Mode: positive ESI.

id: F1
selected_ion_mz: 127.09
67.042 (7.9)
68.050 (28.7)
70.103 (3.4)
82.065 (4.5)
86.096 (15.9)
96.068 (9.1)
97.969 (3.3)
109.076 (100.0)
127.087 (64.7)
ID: Unassigned. RT = 6.7 min

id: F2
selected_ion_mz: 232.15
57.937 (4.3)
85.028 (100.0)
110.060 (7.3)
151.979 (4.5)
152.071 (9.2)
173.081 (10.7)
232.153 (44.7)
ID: Unknown. RT = 6.7 min

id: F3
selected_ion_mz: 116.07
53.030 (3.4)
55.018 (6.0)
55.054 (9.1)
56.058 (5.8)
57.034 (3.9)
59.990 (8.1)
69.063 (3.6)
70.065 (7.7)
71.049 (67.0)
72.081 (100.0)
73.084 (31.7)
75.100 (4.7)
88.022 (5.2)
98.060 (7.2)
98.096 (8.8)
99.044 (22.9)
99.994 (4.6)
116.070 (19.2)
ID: Small ions: 72.081 C4H10N+, 71.049 C4H7O+, 55.054 C4H7+. RT = 6.7 min

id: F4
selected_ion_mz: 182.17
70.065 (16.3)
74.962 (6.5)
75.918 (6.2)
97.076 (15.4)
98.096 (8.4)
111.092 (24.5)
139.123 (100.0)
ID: No annotation. RT = 6.8 min

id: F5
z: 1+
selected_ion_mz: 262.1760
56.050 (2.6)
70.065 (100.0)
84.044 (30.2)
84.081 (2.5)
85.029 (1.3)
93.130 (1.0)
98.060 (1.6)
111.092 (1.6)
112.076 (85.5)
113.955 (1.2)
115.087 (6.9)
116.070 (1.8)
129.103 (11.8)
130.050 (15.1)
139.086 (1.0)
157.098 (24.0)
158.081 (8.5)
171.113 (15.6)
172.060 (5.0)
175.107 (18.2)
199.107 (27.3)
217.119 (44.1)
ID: Small ions: 112.076 C6H10NO+, 84.044 C4H6NO+, 70.065 C4H8N+. Commonly read as 84.044 (glutamate or glutamine fragment), 70.065 (proline immonium), though other structures fit. RT = 6.6 min

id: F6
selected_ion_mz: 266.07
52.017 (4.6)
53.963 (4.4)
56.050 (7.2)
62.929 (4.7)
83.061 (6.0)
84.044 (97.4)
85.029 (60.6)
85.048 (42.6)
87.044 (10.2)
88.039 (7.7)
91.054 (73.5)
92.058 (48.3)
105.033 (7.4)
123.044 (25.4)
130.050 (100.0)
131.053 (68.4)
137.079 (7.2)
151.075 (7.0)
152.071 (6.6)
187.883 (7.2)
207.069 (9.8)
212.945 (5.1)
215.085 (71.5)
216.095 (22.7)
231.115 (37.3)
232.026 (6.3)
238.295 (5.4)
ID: Small ions: 130.050 C5H8NO3+, 91.054 C7H7+, 84.044 C4H6NO+. Commonly read as 91.054 (benzyl or tropylium), 84.044 (glutamate or glutamine fragment), though other structures fit. RT = 6.6 min

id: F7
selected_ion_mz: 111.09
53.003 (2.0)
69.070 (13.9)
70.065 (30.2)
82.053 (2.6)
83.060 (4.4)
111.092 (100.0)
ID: Small ions: 83.060 C4H7N2+, 70.065 C4H8N+, 69.070 C5H9+. Commonly read as 70.065 (proline immonium), though other structures fit. RT = 6.6 min

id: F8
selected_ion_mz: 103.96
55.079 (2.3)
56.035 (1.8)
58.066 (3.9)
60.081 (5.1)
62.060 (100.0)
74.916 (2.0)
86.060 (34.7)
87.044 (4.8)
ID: No annotation. RT = 6.8 min

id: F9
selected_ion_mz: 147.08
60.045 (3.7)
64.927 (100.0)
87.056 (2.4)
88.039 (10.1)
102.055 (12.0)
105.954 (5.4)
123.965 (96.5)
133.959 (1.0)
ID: Likely inorganic or metal-containing ion. RT = 6.7 min

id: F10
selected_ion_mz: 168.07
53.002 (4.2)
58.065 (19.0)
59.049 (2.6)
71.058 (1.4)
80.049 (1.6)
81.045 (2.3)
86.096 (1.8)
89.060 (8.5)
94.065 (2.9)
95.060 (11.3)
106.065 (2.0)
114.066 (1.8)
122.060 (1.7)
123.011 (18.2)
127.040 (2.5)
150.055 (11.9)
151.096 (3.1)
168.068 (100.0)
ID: Small ions: 95.060 C5H7N2+, 89.060 C4H9O2+, 58.065 C3H8N+. Commonly read as 89.060 (polyethylene glycol unit), though other structures fit. RT = 6.8 min

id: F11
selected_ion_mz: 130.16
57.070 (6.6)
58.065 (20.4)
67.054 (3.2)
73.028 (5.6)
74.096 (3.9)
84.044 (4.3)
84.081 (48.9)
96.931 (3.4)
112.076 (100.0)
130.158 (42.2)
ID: Small ions: 58.065 C3H8N+, 57.070 C4H9+. RT = 6.6 min

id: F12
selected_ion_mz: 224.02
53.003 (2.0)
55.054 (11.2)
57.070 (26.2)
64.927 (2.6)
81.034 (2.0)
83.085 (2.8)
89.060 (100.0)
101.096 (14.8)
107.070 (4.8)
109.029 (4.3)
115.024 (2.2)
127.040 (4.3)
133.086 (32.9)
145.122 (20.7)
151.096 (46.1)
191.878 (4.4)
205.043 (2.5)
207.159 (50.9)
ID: No confident match or formula. RT = 6.7 min

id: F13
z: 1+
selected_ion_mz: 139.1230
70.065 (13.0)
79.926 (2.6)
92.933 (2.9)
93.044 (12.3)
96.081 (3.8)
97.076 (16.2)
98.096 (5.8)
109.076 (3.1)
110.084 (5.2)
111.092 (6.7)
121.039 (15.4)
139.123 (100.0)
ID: Possibly a dimer of the ion at 70.065. Small ions: 111.092 C6H11N2+, 97.076 C5H9N2+, 70.065 C4H8N+. Commonly read as 70.065 (proline immonium), though other structures fit. RT = 6.7 min

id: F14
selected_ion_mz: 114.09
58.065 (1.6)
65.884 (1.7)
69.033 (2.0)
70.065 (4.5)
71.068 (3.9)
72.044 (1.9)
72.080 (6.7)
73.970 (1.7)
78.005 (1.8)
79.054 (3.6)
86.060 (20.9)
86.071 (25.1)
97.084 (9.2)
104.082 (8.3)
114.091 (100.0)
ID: Small ions: 86.071 C3H8N3+, 86.060 C4H8NO+, 72.080 C4H10N+. RT = 6.6 min

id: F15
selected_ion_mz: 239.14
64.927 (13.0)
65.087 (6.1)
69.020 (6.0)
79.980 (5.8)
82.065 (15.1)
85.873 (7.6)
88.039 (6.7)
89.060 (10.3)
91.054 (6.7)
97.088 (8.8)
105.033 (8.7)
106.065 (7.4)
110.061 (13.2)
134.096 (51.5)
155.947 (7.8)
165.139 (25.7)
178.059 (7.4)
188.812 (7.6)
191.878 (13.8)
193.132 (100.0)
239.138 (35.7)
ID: Small ions: 165.139 C10H17N2+, 134.096 C9H12N+, 82.065 C5H8N+. RT = 6.8 min

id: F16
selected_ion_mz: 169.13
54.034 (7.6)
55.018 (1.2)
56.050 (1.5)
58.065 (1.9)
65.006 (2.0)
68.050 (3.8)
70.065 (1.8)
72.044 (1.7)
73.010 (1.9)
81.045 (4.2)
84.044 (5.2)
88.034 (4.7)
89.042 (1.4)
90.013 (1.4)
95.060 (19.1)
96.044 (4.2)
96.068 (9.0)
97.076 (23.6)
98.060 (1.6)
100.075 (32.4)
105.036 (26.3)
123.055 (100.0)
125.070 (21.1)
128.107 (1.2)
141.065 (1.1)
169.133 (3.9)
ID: Small ions: 97.076 C5H9N2+, 95.060 C5H7N2+. RT = 6.6 min

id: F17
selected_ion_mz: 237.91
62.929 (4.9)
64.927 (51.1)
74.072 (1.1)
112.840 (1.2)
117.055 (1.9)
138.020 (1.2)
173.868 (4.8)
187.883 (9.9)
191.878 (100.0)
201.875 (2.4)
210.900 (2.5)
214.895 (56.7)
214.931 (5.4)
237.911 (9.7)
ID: Likely inorganic or metal-containing ion. RT = 6.6 min

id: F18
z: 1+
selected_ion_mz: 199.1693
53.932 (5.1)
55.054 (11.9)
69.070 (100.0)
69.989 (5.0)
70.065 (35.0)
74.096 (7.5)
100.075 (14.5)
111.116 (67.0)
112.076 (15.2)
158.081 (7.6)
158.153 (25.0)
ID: Small ions: 111.116 C8H15+, 69.070 C5H9+, 55.054 C4H7+. RT = 6.8 min

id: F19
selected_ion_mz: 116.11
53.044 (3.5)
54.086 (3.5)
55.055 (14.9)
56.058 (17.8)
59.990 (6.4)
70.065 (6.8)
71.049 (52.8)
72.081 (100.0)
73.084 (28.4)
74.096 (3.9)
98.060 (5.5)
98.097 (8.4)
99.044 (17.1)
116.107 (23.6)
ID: Unassigned. RT = 6.7 min

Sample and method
Source: Homo sapiens
Instrument: Q Exactive
Clinical group: resistant hypertension patients
Extract: chloroform/methanol/water (1:3:1)
Smoking: NonSmoker
Material: urine
Method: pHILIC, Q Exactive, positive mode MS/MS
Title: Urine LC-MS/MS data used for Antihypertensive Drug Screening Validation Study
